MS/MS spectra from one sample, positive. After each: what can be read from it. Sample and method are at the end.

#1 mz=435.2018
137.0601,11.3 [C8H9O2+] 151.0755,22.1 [C9H11O2+] 161.0597,27.0 [C10H9O2+] 163.0756,6.2 [C10H11O2+] 189.0910,50.3 [C12H13O2+] 207.1016,100.0 [C12H15O3+] 287.1280,17.6 [C17H19O4+ (loss of C6H12O4)] 313.1428,12.8 [C19H21O4+ (loss of C4H10O4)] 330.1461,5.5 331.1547,9.7 [C19H23O5+ (loss of C4H8O3)]
Identity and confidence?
C23H31O8+; most likely C23H30O8 as [M+H]+. No structure assigned. RT = 4.3 min.
Candidates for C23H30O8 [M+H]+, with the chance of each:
  COc1cc(C2Oc3c(OC)cc(CCCO)cc3C2CO)ccc1OC(CO)CO, p=0.26
  COc1cc(C2Oc3c(OC)cc(CCCO)cc3C2CO)ccc1OC(O)CCO, p=0.05
  not listed, p=0.69

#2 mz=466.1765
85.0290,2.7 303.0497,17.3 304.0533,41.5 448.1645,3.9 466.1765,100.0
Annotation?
Ion formula probably C21H30NaO10+. The selected precursor is its M+1 isotope peak. RT = 4.4 min

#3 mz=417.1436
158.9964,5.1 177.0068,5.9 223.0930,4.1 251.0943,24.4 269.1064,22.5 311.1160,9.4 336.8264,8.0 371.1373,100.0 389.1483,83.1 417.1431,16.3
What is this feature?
Candidate ion formulas, none certain: C18H26ClN2O7+ 0.11. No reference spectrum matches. RT = 4.3 min

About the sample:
Species: Wollemia nobilis
Acquired on: Orbitrap Fusion
Material: leaf
Setting: botanical garden, adult live plants
Study: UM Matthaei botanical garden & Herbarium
